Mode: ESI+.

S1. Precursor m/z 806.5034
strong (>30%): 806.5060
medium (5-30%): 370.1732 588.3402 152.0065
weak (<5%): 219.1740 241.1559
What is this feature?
Tentatively CC(C)Cc1cc(Cn2c(=O)n(Cc3cc(CC(C)C)c(O)c(C(C)(C)C)c3)c(=O)n(Cc3cc(CC(C)C)c(O)c(C(C)(C)C)c3)c2=O)cc(C(C)(C)C)c1O or a related isomer (C48H69N3O6, [M+Na]+). Class: Benzene and substituted derivatives. (p = 0.51). tR 14.1 min.
Chance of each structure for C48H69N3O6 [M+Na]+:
- Irganox 3114, CC(C)(C)c1cc(Cn2c(=O)n(Cc3cc(C(C)(C)C)c(O)c(C(C)(C)C)c3)c(=O)n(Cc3cc(C(C)(C)C)c(O)c(C(C)(C)C)c3)c2=O)cc(C(C)(C)C)c1O, p=30%
- CC(C)Cc1cc(Cn2c(=O)n(Cc3cc(CC(C)C)c(O)c(C(C)(C)C)c3)c(=O)n(Cc3cc(CC(C)C)c(O)c(C(C)(C)C)c3)c2=O)cc(C(C)(C)C)c1O, p=3%
- none of these, p=67%
Assigned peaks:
- m/z 806.5060 precursor
- m/z 370.1732 C18H25N3NaO4+
- m/z 241.1559 C15H22NaO+
- m/z 219.1740 C15H23O+
- m/z 152.0065 C3H3N3NaO3+

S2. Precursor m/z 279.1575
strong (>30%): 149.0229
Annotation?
C16H23O4+; most likely C16H22O4 as [M+H]+. No structure assigned. (p = 0.77). tR 14.2 min.
Chance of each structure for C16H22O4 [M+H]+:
- Dibutyl phthalate, CCCCOC(=O)c1ccccc1C(=O)OCCCC, p=27%
- Octyl hydrogen phthalate, CCCCCCCCOC(=O)c1ccccc1C(=O)O, p=7%
- Diisobutyl phthalate, CC(C)COC(=O)c1ccccc1C(=O)OCC(C)C, p=7%
- none of these, p=59%
Assigned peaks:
- m/z 149.0229 C8H5O3+

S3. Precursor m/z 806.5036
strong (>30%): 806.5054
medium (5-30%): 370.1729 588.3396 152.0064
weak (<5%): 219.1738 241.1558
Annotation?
Tentatively CC(C)Cc1cc(Cn2c(=O)n(Cc3cc(CC(C)C)c(O)c(C(C)(C)C)c3)c(=O)n(Cc3cc(CC(C)C)c(O)c(C(C)(C)C)c3)c2=O)cc(C(C)(C)C)c1O or a related isomer (C48H69N3O6, [M+Na]+). (p = 0.51). tR 14.2 min.
Chance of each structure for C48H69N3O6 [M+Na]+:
- Irganox 3114, CC(C)(C)c1cc(Cn2c(=O)n(Cc3cc(C(C)(C)C)c(O)c(C(C)(C)C)c3)c(=O)n(Cc3cc(C(C)(C)C)c(O)c(C(C)(C)C)c3)c2=O)cc(C(C)(C)C)c1O, p=30%
- CC(C)Cc1cc(Cn2c(=O)n(Cc3cc(CC(C)C)c(O)c(C(C)(C)C)c3)c(=O)n(Cc3cc(CC(C)C)c(O)c(C(C)(C)C)c3)c2=O)cc(C(C)(C)C)c1O, p=3%
- none of these, p=67%
Assigned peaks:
- m/z 806.5054 precursor
- m/z 370.1729 C18H25N3NaO4+
- m/z 241.1558 C15H22NaO+
- m/z 219.1738 C15H23O+
- m/z 152.0064 C3H3N3NaO3+

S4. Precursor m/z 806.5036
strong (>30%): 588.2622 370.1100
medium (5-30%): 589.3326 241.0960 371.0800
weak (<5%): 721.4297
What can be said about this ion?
Ion formula probably C48H69N3NaO6+. A better scan would help confirm this. tR 14.2 min.

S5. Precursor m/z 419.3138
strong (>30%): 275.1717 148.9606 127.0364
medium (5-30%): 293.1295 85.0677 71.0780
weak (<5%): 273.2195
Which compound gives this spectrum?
Ion formula probably C26H43O4+. A better scan would help confirm this. Much of the strong signal is not assigned to this ion. tR 14.3 min.

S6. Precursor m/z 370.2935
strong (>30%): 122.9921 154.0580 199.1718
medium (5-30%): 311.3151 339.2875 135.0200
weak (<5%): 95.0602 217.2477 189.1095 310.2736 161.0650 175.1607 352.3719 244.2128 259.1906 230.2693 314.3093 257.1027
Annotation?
Ion formula probably C21H40NO4+. Much of the strong signal is not assigned to this ion. tR 14.3 min.

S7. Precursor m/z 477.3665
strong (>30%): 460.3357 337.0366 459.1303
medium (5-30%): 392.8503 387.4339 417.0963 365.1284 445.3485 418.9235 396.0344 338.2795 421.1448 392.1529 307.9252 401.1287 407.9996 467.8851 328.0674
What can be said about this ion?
Ion formula probably C28H49N2O4+. tR 14.3 min.

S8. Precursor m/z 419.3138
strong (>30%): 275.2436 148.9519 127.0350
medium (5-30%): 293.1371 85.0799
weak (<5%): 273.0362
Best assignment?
Composition C26H43O4+; not identified further. A better scan would help confirm this. Much of the strong signal is not assigned to this ion. tR 14.5 min.

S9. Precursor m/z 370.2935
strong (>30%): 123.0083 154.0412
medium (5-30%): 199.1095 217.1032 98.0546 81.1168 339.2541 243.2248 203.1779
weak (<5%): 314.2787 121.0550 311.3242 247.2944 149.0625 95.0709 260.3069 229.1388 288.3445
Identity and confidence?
Ion formula probably C21H40NO4+. A better scan would help confirm this. tR 14.5 min.

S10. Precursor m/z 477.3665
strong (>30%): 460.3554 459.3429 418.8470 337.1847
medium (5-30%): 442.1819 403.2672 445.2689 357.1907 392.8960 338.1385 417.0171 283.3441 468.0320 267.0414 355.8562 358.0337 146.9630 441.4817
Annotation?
Ion formula probably C28H49N2O4+. A better scan would help confirm this. Much of the strong signal is not assigned to this ion. tR 14.5 min.

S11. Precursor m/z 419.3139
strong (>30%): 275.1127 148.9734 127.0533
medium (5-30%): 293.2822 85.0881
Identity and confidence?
Ion formula probably C26H43O4+. A better scan would help confirm this. Much of the strong signal is not assigned to this ion. tR 14.6 min.

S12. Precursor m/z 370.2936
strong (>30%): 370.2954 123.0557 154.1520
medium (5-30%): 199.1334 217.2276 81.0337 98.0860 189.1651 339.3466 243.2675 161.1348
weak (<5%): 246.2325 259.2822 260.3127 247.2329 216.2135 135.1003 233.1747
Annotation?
Ion formula probably C21H40NO4+. A better scan would help confirm this. tR 14.6 min.

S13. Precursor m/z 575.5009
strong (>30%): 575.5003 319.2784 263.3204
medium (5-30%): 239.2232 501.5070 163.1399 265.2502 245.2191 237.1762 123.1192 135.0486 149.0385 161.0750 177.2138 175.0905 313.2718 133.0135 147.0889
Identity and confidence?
Composition C37H67O4+; not identified further. A better scan would help confirm this. Much of the strong signal is not assigned to this ion. tR 14.7 min.

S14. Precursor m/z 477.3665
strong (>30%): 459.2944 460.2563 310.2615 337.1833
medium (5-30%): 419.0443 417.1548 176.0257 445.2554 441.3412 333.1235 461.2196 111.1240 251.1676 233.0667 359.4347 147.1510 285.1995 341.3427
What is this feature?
Ion formula probably C28H49N2O4+. A better scan would help confirm this. Much of the strong signal is not assigned to this ion. tR 14.7 min.

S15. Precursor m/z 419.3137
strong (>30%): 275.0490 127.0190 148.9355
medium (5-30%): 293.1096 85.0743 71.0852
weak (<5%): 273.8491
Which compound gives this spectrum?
Ion formula probably C26H43O4+. A better scan would help confirm this. Much of the strong signal is not assigned to this ion. tR 14.8 min.

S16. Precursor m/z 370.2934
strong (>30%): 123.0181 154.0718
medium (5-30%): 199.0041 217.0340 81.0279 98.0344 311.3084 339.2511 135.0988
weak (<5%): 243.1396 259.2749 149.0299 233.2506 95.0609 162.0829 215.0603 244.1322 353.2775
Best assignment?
Ion formula probably C21H40NO4+. A better scan would help confirm this. Much of the strong signal is not assigned to this ion. tR 14.8 min.

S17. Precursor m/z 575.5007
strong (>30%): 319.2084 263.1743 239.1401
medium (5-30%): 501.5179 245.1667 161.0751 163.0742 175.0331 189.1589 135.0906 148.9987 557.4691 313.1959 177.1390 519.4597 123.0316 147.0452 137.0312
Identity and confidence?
Ion formula probably C37H67O4+. A better scan would help confirm this. Much of the strong signal is not assigned to this ion. tR 14.8 min.

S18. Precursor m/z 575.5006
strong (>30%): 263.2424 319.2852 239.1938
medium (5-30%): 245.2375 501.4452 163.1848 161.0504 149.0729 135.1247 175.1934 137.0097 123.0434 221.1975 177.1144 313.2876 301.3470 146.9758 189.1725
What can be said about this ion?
Ion formula probably C37H67O4+. tR 15.0 min.

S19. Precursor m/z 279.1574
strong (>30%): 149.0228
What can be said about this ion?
C16H23O4+; most likely C16H22O4 as [M+H]+. No structure assigned. (p = 0.79). tR 15.0 min.
Chance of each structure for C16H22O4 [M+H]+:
- Dibutyl phthalate, CCCCOC(=O)c1ccccc1C(=O)OCCCC, p=27%
- Diisobutyl phthalate, CC(C)COC(=O)c1ccccc1C(=O)OCC(C)C, p=7%
- Octyl hydrogen phthalate, CCCCCCCCOC(=O)c1ccccc1C(=O)O, p=6%
- none of these, p=60%
Assigned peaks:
- m/z 149.0228 C8H5O3+

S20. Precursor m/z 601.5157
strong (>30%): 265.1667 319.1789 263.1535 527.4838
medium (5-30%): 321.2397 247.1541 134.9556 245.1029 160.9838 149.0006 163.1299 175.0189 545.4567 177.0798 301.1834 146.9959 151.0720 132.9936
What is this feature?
Ion formula probably C39H69O4+. A better scan would help confirm this. Much of the strong signal is not assigned to this ion. tR 15.1 min.

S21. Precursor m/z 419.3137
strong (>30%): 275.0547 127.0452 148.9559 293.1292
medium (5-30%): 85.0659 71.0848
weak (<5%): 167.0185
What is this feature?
Ion formula probably C26H43O4+. Much of the strong signal is not assigned to this ion. tR 15.1 min.

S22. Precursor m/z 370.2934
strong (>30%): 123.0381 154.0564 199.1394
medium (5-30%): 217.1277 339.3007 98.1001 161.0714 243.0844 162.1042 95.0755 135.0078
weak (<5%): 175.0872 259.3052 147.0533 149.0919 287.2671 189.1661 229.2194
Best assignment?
Ion formula probably C21H40NO4+. A better scan would help confirm this. tR 15.1 min.

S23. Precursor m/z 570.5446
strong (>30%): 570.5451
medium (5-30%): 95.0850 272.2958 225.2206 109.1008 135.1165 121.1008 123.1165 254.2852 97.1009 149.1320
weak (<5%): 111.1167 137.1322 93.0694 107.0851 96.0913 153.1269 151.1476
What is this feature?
Fragments with one fitting formula: 153.1269 C10H17O+, 151.1476 C11H19+, 149.1320 C11H17+, 137.1322 C10H17+, 135.1165 C10H15+, 123.1165 C9H15+, 121.1008 C9H13+, 111.1167 C8H15+, 109.1008 C8H13+, 107.0851 C8H11+, 97.1009 C7H13+, 95.0850 C7H11+, 93.0694 C7H9+. Formula: undetermined. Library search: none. tR 15.1 min.

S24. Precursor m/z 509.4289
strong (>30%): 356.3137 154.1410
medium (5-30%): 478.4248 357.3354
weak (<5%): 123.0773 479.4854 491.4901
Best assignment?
Ion formula probably C30H57N2O4+. (p = 0.68). tR 15.2 min.
Chance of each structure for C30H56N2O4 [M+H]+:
- Bis(1,2,2,6,6-pentamethyl-4-piperidyl) sebacate, CN1C(C)(C)CC(OC(=O)CCCCCCCCC(=O)OC2CC(C)(C)N(C)C(C)(C)C2)CC1(C)C, p=16%
- none of these, p=84%
Assigned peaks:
- m/z 357.3354 C22H45O3+
- m/z 356.3137 C21H42NO3+

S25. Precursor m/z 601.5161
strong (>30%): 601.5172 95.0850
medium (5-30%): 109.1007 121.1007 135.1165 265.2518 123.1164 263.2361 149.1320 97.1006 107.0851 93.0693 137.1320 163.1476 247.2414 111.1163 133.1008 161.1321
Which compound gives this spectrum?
C39H69O4+; most likely C39H70O5 as [M+H-H2O]+. No structure assigned. (p = 0.84). tR 15.2 min.
Assigned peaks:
- m/z 601.5172 precursor
- m/z 265.2518 C18H33O+
- m/z 263.2361 C18H31O+
- m/z 247.2414 C18H31+
- m/z 163.1476 C12H19+
- m/z 161.1321 C12H17+
- m/z 149.1320 C11H17+
- m/z 137.1320 C10H17+
- m/z 135.1165 C10H15+
- m/z 133.1008 C10H13+
- m/z 123.1164 C9H15+
- m/z 121.1007 C9H13+
- m/z 111.1163 C8H15+
- m/z 109.1007 C8H13+
- m/z 107.0851 C8H11+
- m/z 97.1006 C7H13+
- m/z 95.0850 C7H11+
- m/z 93.0693 C7H9+

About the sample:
Source: Homo sapiens
Acquired on: LTQ Velos ETD
Preparation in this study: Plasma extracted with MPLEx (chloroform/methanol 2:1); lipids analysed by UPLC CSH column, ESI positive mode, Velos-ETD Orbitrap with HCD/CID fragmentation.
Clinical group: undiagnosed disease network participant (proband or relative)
Material: blood plasma
Method: LC-MS/MS lipidomics, positive mode
Title: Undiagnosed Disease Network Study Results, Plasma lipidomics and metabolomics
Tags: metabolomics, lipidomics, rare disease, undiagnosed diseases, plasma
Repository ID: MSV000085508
